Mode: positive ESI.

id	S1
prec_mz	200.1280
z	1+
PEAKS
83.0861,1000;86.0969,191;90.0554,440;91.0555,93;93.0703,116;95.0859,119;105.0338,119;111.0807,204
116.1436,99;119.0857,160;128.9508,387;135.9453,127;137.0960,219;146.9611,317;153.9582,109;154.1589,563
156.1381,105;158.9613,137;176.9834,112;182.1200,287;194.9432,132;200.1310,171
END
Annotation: Ion C10H18NO3+, likely [M+H]+ of C10H17NO3; structure open. Likely class: Carboxylic acids and derivatives. Retention time: 2.3 min.
Fragment ions: 83.0861 = C6H11+ loss of C4H7NO3; 86.0969 = C5H12N+ loss of C5H6O3; 90.0554 = C3H8NO2+ loss of C7H10O; 93.0703 = C7H9+ loss of C3H9NO3; 95.0859 = C7H11+ loss of C3H7NO3; 105.0338 = C7H5O+ loss of C3H13NO2; 111.0807 = C7H11O+ loss of C3H7NO2; 116.1436 = C7H18N+ loss of C3O3; 119.0857 = C9H11+ loss of CH7NO3; 137.0960 = C9H13O+ loss of CH5NO2; 156.1381 = C9H18NO+ loss of CO2

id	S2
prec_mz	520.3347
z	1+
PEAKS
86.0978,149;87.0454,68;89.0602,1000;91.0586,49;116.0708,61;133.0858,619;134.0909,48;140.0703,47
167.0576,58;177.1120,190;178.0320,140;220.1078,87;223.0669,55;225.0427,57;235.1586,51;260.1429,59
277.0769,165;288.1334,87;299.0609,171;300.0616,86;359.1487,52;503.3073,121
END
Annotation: Likely undecaethylene glycol, OCCOCCOCCOCCOCCOCCOCCOCCOCCOCCOCCO (C22H46O12, [M+NH4]+). Retention time: 2.3 min.
Fragment ions: 89.0602 = C4H9O2+ from *CCOCCO; 177.1120 = C8H17O4+ from *CCOCCOCCOCCO; 260.1429 = C19H18N+; 277.0769 = C7H17O11+; 503.3073 = C22H47O12+ loss of NH3
Chance of each structure for C22H46O12 [M+NH4]+: undecaethylene glycol, OCCOCCOCCOCCOCCOCCOCCOCCOCCOCCOCCO, p=0.83; none of these, p=0.17

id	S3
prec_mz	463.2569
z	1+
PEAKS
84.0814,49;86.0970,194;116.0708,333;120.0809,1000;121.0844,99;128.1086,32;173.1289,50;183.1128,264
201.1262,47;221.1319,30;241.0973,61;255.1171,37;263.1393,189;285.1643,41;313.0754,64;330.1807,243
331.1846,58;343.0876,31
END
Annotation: Ion formula probably C20H39N4O6S+. This spectrum alone may not be enough to confirm it. Retention time: 2.3 min.
Fragment ions: 84.0814 = C5H10N+; 86.0970 = C5H12N+; 116.0708 = C5H10NO2+; 120.0809 = C8H10N+; 173.1289 = C8H17N2O2+; 183.1128 = C9H15N2O2+; 285.1643 = C14H25N2O2S+ loss of C6H14N2O4; 330.1807 = C18H24N3O3+ loss of C2H15NO3S

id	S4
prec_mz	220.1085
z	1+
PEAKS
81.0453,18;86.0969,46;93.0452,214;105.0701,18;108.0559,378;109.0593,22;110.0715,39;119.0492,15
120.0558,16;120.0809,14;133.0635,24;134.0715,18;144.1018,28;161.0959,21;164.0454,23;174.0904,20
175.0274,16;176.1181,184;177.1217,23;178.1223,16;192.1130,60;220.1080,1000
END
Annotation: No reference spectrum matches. Candidate ion formulas, none certain: C11H14N3O2+, score 0.25. Losses from the precursor: CO2 to 176.1181. Fragments with one fitting formula: 86.0969 C5H12N+. Retention time: 2.4 min.

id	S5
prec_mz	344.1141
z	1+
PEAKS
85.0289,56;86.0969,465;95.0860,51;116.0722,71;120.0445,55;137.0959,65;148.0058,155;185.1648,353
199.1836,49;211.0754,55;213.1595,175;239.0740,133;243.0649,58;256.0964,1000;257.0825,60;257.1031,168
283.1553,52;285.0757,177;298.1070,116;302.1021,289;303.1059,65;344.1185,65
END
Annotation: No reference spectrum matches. No confident formula. Fragments with one fitting formula: 95.0860 C7H11+, 86.0969 C5H12N+, 85.0289 C4H5O2+. Possible markers: 86.0969 (leucine or isoleucine immonium). Retention time: 2.4 min.

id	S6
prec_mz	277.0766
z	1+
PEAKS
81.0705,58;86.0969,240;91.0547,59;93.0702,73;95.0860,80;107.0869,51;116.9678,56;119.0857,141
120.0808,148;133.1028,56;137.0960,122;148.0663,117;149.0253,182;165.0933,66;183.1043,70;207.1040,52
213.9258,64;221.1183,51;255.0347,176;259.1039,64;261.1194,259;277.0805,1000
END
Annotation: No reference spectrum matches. No confident formula. Fragments with one fitting formula: 120.0808 C8H10N+, 81.0705 C6H9+. Possible markers: 120.0808 (phenylalanine immonium). Retention time: 2.3 min.

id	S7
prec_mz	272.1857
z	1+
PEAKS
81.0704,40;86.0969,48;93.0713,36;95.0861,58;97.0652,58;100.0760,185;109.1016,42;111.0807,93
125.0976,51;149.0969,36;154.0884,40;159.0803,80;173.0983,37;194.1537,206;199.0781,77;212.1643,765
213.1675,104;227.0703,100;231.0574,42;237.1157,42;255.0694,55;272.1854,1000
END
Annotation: Ion C14H26NO4+, likely [M+H]+ of C14H25NO4; structure open. Retention time: 2.3 min.
Fragment ions: 81.0704 = C6H9+ loss of C8H17NO4; 86.0969 = C5H12N+ loss of C9H14O4; 95.0861 = C7H11+ loss of C7H15NO4; 97.0652 = C6H9O+ loss of C8H17NO3; 100.0760 = C5H10NO+ loss of C9H16O3; 109.1016 = C8H13+ loss of C6H13NO4; 111.0807 = C7H11O+ loss of C7H15NO3; 149.0969 = C10H13O+ loss of C4H13NO3; 159.0803 = C11H11O+ loss of C3H15NO3; 194.1537 = C12H20NO+ loss of C2H6O3; 212.1643 = C12H22NO2+ loss of C2H4O2; 272.1854 = precursor

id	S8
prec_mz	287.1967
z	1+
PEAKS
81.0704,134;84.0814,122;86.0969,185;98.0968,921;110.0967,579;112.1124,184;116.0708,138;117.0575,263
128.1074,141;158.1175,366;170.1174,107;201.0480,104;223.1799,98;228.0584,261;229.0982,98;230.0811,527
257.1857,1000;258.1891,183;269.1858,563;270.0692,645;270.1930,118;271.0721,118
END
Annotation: Ion formula probably C14H27N2O4+. Retention time: 2.3 min.
Fragment ions: 81.0704 = C6H9+; 84.0814 = C5H10N+; 86.0969 = C5H12N+; 98.0968 = C6H12N+ loss of C8H15NO4; 110.0967 = C7H12N+ loss of C7H15NO4; 112.1124 = C7H14N+ loss of C7H13NO4; 116.0708 = C5H10NO2+ loss of C9H17NO2; 117.0575 = C8H7N+•; 128.1074 = C7H14NO+ loss of C7H13NO3; 158.1175 = C8H16NO2+ loss of C6H11NO2; 170.1174 = C9H16NO2+ loss of C5H11NO2; 223.1799 = C13H23N2O+ loss of CH2O2 + H2O; 257.1857 = C13H25N2O3+ loss of CH2O; 269.1858 = C14H25N2O3+ loss of H2O

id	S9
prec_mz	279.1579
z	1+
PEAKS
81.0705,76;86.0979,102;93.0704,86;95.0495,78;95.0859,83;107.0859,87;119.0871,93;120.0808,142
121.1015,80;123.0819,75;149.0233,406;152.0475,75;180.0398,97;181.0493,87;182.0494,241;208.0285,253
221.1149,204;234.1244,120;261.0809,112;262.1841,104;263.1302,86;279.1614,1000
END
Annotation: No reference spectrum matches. No confident formula. Fragments with one fitting formula: 120.0808 C8H10N+, 107.0859 C8H11+, 95.0859 C7H11+, 93.0704 C7H9+, 81.0705 C6H9+. Possible markers: 120.0808 (phenylalanine immonium). Retention time: 2.4 min.

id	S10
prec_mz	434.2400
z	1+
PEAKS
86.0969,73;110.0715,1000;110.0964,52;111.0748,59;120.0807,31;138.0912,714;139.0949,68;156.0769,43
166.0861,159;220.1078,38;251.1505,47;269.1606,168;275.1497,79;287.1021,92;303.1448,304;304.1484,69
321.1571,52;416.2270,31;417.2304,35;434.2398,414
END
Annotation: Ion formula probably C21H32N5O5+. Retention time: 2.5 min.
Fragment ions: 86.0969 = C5H12N+; 110.0715 = C5H8N3+; 110.0964 = C7H12N+; 138.0912 = C8H12NO+; 156.0769 = C6H10N3O2+; 166.0861 = C9H12NO2+; 251.1505 = C12H19N4O2+ loss of C9H13NO3; 269.1606 = C12H21N4O3+ loss of C9H11NO2; 275.1497 = C14H19N4O2+ loss of C7H13NO3; 287.1021 = C15H15N2O4+ loss of C6H17N3O; 303.1448 = C15H19N4O3+ loss of C6H13NO2; 321.1571 = C15H21N4O4+ loss of C6H11NO; 434.2398 = precursor

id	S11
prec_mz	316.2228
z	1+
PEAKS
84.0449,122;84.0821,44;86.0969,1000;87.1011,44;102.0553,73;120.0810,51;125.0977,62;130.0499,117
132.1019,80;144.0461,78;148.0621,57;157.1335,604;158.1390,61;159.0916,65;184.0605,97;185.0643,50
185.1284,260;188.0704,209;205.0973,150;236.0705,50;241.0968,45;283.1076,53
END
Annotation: Ion formula probably C15H30N3O4+. Retention time: 2.3 min.
Fragment ions: 84.0449 = C4H6NO+; 86.0969 = C5H12N+; 102.0553 = C4H8NO2+; 120.0810 = C8H10N+ loss of C7H20N2O4; 130.0499 = C5H8NO3+ loss of C10H22N2O; 132.1019 = C6H14NO2+ loss of C9H16N2O2; 157.1335 = C8H17N2O+ loss of C7H13NO3; 159.0916 = C10H11N2+ loss of C5H19NO4; 185.1284 = C9H17N2O2+ loss of C6H13NO2
Chance of each structure for C15H29N3O4 [M+H]+: Leu-Ala-Leu, CC(C)CC(N)C(=O)NC(C)C(=O)NC(CC(C)C)C(=O)O, p=0.14; Ala-Leu-Leu, CC(C)CC(NC(=O)C(CC(C)C)NC(=O)C(C)N)C(=O)O, p=0.09; Ala-Ile-Ile, CCC(C)C(NC(=O)C(NC(=O)C(C)N)C(C)CC)C(=O)O, p=0.05; Ala-Ile-Leu, CCC(C)C(NC(=O)C(C)N)C(=O)NC(CC(C)C)C(=O)O, p=0.05; Ile-Ala-Ile, CCC(C)C(N)C(=O)NC(C)C(=O)NC(C(=O)O)C(C)CC, p=0.05; none of these, p=0.62

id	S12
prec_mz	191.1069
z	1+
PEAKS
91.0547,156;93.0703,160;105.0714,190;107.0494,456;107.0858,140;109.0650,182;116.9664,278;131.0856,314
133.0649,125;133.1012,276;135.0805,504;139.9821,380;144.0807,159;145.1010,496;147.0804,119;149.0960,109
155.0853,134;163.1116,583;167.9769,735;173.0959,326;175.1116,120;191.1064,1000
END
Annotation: Ion formula C12H15O2+; adduct and structure open. Retention time: 2.4 min.
Fragment ions: 91.0547 = C7H7+ loss of C5H8O2; 93.0703 = C7H9+ loss of C5H6O2; 107.0494 = C7H7O+ loss of C5H8O; 107.0858 = C8H11+ loss of C4H4O2; 109.0650 = C7H9O+ loss of C5H6O; 131.0856 = C10H11+ loss of C2H4O2; 133.0649 = C9H9O+ loss of C3H6O; 135.0805 = C9H11O+ loss of C3H4O; 147.0804 = C10H11O+ loss of C2H4O; 149.0960 = C10H13O+ loss of C2H2O; 155.0853 = C12H11+ loss of 2 H2O; 163.1116 = C11H15O+ loss of CO; 173.0959 = C12H13O+ loss of H2O; 191.1064 = precursor

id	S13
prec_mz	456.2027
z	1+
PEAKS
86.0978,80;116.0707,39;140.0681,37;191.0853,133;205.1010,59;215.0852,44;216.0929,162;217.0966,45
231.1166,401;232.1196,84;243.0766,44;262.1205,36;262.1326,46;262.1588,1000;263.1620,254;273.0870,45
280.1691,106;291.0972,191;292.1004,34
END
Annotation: Tentatively CNCCC=C1c2ccccc2CC(OC2OC(C(=O)O)C(O)C(O)C2O)c2ccccc21 or a related isomer (C25H29NO7, [M+H]+). Retention time: 2.5 min.
Fragment ions: 191.0853 = C15H11+; 205.1010 = C16H13+; 215.0852 = C17H11+; 216.0929 = C17H12+•; 231.1166 = C18H15+; 262.1588 = C19H20N+ loss of C6H10O7; 280.1691 = C19H22NO+ loss of C6H8O6
Chance of each structure for C25H29NO7 [M+H]+: CNCCC=C1c2ccccc2CC(OC2OC(C(=O)O)C(O)C(O)C2O)c2ccccc21, p=0.65; CN(CCC=C1c2ccccc2CC(O)c2ccccc21)C1OC(C(=O)O)C(O)C(O)C1O, p=0.14; none of these, p=0.21

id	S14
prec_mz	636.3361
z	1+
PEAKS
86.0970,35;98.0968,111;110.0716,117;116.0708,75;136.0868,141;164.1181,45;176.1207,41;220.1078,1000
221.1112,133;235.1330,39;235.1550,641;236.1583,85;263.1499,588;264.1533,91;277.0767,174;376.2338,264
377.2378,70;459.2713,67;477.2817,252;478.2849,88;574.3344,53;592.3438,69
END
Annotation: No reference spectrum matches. No confident formula. Fragments with one fitting formula: 136.0868 C7H10N3+, 116.0708 C5H10NO2+, 98.0968 C6H12N+. Retention time: 2.4 min.

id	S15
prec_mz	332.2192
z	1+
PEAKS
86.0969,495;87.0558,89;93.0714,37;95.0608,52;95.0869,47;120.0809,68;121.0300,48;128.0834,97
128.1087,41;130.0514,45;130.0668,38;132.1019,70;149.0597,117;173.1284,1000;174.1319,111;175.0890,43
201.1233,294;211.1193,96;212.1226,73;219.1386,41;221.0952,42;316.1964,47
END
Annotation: Tentatively Ser-Ile-Leu, CCC(C)C(NC(=O)C(N)CO)C(=O)NC(CC(C)C)C(=O)O or a related isomer (C15H29N3O5, [M+H]+). Retention time: 2.3 min.
Fragment ions: 86.0969 = C5H12N+; 87.0558 = C3H7N2O+; 95.0608 = C5H7N2+; 120.0809 = C8H10N+; 132.1019 = C6H14NO2+; 149.0597 = C9H9O2+ loss of C6H21N3O3; 173.1284 = C8H17N2O2+ loss of C7H13NO3; 201.1233 = C9H17N2O3+ loss of C6H13NO2; 219.1386 = C14H19O2+ loss of CH11N3O3

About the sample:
Source given for the study: Homo sapiens
MS platform: Q Exactive
Study design: Soil collected beneath the left hip of two human corpses in a forensic decomposition study was sampled at multiple time points after placement. The design follows soil metabolite changes over days of decomposition, including before and after rupture.
Preparation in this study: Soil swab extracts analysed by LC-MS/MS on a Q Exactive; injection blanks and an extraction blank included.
Sample: treatment: corpse decomposition; setting: pine forest; health: post rupture; time: 10 days since placement; material: soil beneath corpse left hip
Data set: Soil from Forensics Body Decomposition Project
Tags: Corpse, Swab, Decomposition
